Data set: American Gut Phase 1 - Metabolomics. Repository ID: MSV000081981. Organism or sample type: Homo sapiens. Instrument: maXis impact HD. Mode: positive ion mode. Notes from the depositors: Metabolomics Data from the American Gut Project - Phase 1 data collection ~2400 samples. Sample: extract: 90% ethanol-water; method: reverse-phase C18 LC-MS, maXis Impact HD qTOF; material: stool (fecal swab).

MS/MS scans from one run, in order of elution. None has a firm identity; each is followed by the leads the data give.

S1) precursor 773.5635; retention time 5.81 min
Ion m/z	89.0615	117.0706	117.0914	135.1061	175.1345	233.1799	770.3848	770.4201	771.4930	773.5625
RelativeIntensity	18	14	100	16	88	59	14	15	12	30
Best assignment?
Tentative composition C39H81O14+. A better scan would help confirm this.

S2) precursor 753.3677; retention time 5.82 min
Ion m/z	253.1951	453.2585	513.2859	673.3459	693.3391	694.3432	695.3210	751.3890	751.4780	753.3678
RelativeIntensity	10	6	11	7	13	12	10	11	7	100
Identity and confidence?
Tentative composition C36H58NaO15+. A better scan would help confirm this.

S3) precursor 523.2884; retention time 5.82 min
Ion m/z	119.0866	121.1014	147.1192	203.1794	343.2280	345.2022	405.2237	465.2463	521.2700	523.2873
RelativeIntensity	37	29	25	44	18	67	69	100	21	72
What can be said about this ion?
Likely formula C26H44O9 ([M+Na]+, ion C26H44NaO9+).
Peak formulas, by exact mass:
m/z 523.2873 C26H44NaO9+ (precursor)
m/z 405.2237 C21H34NaO6+
m/z 345.2022 C19H30NaO4+
m/z 203.1794 C15H23+
m/z 121.1014 C9H13+

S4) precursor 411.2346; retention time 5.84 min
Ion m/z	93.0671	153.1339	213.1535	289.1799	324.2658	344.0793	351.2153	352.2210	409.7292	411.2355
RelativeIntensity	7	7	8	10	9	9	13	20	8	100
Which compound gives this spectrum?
Tentative composition C20H36NaO7+.

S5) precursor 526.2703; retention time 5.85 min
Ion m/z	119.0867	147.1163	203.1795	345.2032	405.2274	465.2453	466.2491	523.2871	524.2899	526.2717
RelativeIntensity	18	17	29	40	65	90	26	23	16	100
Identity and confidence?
Fragments with one fitting formula: 147.1163 C11H15+.

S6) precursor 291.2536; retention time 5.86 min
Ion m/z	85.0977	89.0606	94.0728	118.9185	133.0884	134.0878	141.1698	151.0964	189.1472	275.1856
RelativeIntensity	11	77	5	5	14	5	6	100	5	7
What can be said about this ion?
Composition C16H35O4+; not identified further. A better scan would help confirm this.

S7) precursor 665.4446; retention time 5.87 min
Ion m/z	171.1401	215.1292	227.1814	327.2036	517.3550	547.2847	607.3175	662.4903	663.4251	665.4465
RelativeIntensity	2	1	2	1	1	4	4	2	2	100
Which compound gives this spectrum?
Tentative composition C32H66NaO12+. Another ion of the same compound would help confirm this.

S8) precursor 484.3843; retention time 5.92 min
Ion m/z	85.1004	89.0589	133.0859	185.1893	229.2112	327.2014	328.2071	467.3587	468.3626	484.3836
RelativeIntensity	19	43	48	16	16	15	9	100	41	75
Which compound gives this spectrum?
Tentatively CCCCCCCCCCOCCOCCOCCOCCOCCOCCOCCO or a related isomer (C24H50O8, [M+NH4]+). Class: Organooxygen compounds.
Peak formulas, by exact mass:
m/z 484.3836 C24H54NO8+ (precursor)
m/z 467.3587 C24H51O8+ loss of NH3
m/z 327.2014 C14H31O8+
m/z 185.1893 C12H25O+
m/z 133.0859 C6H13O3+
m/z 89.0589 C4H9O2+
m/z 85.1004 C6H13+
Structure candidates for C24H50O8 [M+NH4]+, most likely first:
CCCCCCCCCCOCCOCCOCCOCCOCCOCCOCCO, p=55%
CC(C)CCCCCCCOCCOCCOCCOCCOCCOCCOCCO, p=6%
not listed, p=39%
